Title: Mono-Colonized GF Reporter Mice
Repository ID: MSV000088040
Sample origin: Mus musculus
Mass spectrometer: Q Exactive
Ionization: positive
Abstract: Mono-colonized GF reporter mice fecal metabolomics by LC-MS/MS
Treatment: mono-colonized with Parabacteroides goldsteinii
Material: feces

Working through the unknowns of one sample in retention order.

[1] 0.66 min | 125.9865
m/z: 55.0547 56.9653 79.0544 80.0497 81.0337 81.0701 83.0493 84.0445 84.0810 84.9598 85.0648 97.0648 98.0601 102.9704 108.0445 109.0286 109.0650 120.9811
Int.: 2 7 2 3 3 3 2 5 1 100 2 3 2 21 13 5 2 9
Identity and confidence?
Probably not a sample metabolite as such: calcium adduct ion, CaC3H4NO2+.

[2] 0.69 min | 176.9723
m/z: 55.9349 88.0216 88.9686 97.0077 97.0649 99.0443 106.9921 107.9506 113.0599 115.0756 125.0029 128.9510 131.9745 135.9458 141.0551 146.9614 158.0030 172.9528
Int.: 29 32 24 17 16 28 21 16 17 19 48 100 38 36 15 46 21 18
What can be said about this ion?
Reads as inorganic or metal-containing ion.

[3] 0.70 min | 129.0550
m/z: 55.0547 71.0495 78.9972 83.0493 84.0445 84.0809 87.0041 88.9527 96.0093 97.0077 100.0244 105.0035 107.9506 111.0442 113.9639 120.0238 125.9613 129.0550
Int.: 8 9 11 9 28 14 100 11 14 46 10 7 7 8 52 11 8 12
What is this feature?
Small ions: 111.0442 C6H7O2+, 84.0445 C4H6NO+, 83.0493 C5H7O+, 71.0495 C4H7O+, 55.0547 C4H7+. No formula scored well. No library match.

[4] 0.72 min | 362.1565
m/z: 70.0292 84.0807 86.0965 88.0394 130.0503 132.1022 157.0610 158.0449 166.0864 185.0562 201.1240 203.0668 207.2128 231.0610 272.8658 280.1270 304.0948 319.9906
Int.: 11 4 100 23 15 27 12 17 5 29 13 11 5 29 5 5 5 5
assignment: [C3H4NO+] [C5H10N+] [C5H12N+] [C3H6NO2+] [C5H8NO3+] [C6H14NO2+] [C6H9N2O3+] [C6H8NO4+] [C9H12NO2+] [C7H9N2O4+] [C9H17N2O3+] [C7H11N2O5+] - [C8H11N2O6+] - - - -
What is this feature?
Ion C14H24N3O8+, likely [M+H]+ of C14H23N3O8; structure open.
Chance of each structure for C14H23N3O8 [M+H]+: Asp-Asp-Ile, CCC(C)C(NC(=O)C(CC(=O)O)NC(=O)C(N)CC(=O)O)C(=O)O, p=0.15; Asp-Asp-Leu, CC(C)CC(NC(=O)C(CC(=O)O)NC(=O)C(N)CC(=O)O)C(=O)O, p=0.14; none of these, p=0.71

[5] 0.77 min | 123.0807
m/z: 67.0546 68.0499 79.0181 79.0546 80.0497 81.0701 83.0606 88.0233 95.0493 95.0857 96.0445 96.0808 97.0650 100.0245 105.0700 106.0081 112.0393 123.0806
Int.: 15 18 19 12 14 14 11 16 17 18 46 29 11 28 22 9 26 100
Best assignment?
Ion C8H11O+, likely [M+H]+ of C8H10O; structure open.

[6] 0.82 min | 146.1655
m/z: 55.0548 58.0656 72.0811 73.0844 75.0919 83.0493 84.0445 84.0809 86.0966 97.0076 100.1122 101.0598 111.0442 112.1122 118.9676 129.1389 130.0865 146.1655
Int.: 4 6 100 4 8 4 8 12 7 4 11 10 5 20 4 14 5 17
assignment: [C4H7+ loss of C3H13N3] [C3H8N+ loss of C4H12N2] [C4H10N+ (*CCCCN)] - [C3H11N2+ loss of C4H9N] - - - [C5H12N+ loss of C2H8N2] - [C6H14N+ loss of CH6N2] - - - - [C7H17N2+ loss of NH3] - [C7H20N3+ (precursor)]
Identity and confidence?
[M+H]+ of C7H19N3, probably spermidine, NCCCCNCCCN. Likely class: Organonitrogen compounds.
Chance of each structure for C7H19N3 [M+H]+: spermidine, NCCCCNCCCN, p=0.89; none of these, p=0.11

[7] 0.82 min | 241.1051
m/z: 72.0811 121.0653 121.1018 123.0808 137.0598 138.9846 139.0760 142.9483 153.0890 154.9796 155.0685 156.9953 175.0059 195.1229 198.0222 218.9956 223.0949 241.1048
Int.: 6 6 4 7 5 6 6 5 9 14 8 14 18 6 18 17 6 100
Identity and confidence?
Ion formula probably C10H18NaO5+.

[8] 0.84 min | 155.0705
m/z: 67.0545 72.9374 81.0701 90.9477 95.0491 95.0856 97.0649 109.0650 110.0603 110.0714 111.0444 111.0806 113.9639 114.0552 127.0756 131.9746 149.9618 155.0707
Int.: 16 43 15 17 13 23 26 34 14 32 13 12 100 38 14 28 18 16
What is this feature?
Ion formula probably C8H11O3+.

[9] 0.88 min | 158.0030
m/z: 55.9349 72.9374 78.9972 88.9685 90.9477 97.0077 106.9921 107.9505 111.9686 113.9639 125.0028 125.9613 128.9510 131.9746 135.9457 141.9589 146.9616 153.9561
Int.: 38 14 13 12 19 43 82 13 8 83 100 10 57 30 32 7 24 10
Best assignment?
Reads as inorganic or metal-containing ion.

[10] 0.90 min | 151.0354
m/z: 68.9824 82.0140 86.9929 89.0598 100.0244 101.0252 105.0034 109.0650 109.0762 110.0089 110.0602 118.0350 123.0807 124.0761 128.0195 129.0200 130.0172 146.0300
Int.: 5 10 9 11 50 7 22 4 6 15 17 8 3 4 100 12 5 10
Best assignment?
Probably not a sample metabolite as such: magnesium adduct ion, MgC5H7N2O2+.

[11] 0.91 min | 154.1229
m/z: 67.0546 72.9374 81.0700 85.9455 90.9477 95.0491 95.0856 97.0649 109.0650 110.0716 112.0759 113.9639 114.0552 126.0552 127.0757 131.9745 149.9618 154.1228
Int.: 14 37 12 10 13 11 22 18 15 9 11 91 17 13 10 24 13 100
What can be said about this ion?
Ion formula probably C9H16NO+.

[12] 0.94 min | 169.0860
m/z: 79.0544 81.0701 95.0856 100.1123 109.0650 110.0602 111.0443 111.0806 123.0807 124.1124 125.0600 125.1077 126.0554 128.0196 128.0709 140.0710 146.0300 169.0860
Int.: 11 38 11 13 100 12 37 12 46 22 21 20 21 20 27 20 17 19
assignment: [C6H7+ loss of C3H6O3] [C6H9+ loss of C3H4O3] [C7H11+ loss of C2H2O3] - [C7H9O+ loss of C2H4O2] - [C6H7O2+ loss of C3H6O] [C7H11O+ loss of C2H2O2] - - [C7H9O2+ loss of C2H4O] - - - - - - [C9H13O3+ (precursor)]
What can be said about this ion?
Ion C9H13O3+, likely [M+H]+ of C9H12O3; structure open.
Chance of each structure for C9H12O3 [M+H]+: 3-methyl-2-(3-oxobutyl)-2H-furan-5-one, CC(=O)CCC1OC(=O)C=C1C, p=0.09; 3,5-dimethyl-5-(2-oxopropyl)furan-2-one, CC(=O)CC1(C)C=C(C)C(=O)O1, p=0.05; CC(=O)CCC1=C(C)COC1=O (in silico), p=0.04; none of these, p=0.82

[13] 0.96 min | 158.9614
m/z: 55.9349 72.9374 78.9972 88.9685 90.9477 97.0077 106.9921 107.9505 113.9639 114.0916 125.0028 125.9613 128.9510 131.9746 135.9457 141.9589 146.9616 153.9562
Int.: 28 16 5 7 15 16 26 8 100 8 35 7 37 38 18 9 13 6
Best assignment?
Reads as inorganic or metal-containing ion.

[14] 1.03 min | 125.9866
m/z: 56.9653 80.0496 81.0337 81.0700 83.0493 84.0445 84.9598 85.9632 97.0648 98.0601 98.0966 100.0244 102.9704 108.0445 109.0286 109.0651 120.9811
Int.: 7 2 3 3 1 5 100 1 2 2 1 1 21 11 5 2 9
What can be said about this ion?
Probably not a sample metabolite as such: calcium adduct ion, CaC3H4NO2+.

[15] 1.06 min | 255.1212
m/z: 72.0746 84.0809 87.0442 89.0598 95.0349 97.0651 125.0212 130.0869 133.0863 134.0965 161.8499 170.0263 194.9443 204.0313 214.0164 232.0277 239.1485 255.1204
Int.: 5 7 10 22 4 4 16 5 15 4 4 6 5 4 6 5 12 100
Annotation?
Small ions: 134.0965 C9H12N+, 133.0863 C6H13O3+, 130.0869 C6H12NO2+, 97.0651 C6H9O+, 95.0349 C3H3N4+, 89.0598 C4H9O2+, 87.0442 C4H7O2+, 84.0809 C5H10N+. No formula scored well. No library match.

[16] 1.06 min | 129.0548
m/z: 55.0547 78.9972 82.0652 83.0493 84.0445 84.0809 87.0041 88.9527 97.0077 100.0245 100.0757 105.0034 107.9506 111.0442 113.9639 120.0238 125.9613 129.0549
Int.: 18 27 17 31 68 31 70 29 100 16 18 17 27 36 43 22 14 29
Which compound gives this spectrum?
Neutral losses: H2O to 111.0442, CH2O2 to 83.0493, C2H2O3 to 55.0547. Small ions: 111.0442 C6H7O2+, 84.0445 C4H6NO+, 83.0493 C5H7O+, 55.0547 C4H7+. No formula scored well. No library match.

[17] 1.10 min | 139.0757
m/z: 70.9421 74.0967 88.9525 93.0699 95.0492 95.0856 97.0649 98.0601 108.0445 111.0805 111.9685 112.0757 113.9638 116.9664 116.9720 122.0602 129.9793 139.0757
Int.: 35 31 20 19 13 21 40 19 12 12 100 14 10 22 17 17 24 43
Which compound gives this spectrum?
Ion C8H11O2+, likely [M+H]+ of C8H10O2; structure open. Some main peaks are unassigned, so the spectrum may be mixed.

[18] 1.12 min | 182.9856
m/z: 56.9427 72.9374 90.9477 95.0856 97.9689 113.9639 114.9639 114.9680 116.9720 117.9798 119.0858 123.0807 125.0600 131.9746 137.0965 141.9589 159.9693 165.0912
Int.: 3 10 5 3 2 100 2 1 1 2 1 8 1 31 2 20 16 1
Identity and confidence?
Reads as inorganic or metal-containing ion.

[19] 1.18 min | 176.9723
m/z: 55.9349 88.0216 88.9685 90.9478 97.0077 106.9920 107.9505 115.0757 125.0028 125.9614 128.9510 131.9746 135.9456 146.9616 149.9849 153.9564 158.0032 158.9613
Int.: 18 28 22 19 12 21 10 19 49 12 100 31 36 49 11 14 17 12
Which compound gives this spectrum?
Reads as inorganic or metal-containing ion.

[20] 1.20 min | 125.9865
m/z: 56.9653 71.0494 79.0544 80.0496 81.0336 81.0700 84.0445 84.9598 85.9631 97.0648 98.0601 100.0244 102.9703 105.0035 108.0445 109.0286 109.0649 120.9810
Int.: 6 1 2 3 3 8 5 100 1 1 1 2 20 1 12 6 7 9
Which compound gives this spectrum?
Probably not a sample metabolite as such: calcium adduct ion, CaC3H4NO2+.

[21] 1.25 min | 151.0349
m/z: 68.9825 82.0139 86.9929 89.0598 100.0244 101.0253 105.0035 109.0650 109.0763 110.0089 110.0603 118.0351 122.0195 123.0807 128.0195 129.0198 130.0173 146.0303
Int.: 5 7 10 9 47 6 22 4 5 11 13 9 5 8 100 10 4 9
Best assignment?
Probably not a sample metabolite as such: magnesium adduct ion, MgC5H7N2O2+.

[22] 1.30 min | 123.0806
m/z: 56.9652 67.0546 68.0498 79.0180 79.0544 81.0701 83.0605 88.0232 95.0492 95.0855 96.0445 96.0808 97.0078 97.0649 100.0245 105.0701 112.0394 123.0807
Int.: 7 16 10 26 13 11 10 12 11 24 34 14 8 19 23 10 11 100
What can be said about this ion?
Composition C8H11O+; not identified further.

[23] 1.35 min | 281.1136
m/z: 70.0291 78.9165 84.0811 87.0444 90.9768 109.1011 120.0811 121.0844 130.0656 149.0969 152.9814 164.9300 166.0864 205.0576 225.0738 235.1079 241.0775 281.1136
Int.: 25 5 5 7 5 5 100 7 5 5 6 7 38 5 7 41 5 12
assignment: [C3H4NO+] - [C5H10N+] [C4H7O2+] - [C8H13+] [C8H10N+] - [C9H8N+] [C10H13O+] - - [C9H12NO2+] - - [C12H15N2O3+ loss of CH2O2] - [C13H17N2O5+ (precursor)]
Best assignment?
[M+H]+ of C13H16N2O5; best candidate, uncertain: beta-aspartyl-phenylalanine, NC(CC(=O)NC(Cc1ccccc1)C(=O)O)C(=O)O.
Chance of each structure for C13H16N2O5 [M+H]+: beta-aspartyl-phenylalanine, NC(CC(=O)NC(Cc1ccccc1)C(=O)O)C(=O)O, p=0.59; Asp-Phe, NC(CC(=O)O)C(=O)NC(Cc1ccccc1)C(=O)O, p=0.05; none of these, p=0.36

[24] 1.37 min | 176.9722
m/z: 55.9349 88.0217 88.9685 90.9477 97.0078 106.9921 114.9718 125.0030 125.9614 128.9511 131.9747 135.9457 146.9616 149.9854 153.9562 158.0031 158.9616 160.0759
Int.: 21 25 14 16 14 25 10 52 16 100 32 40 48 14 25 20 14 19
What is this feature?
Reads as inorganic or metal-containing ion.

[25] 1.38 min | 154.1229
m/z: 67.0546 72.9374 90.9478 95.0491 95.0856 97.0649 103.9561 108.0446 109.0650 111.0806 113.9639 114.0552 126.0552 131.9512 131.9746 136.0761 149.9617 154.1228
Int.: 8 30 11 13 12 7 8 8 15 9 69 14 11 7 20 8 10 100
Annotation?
Composition C9H16NO+; not identified further. This scan alone may not settle the call.
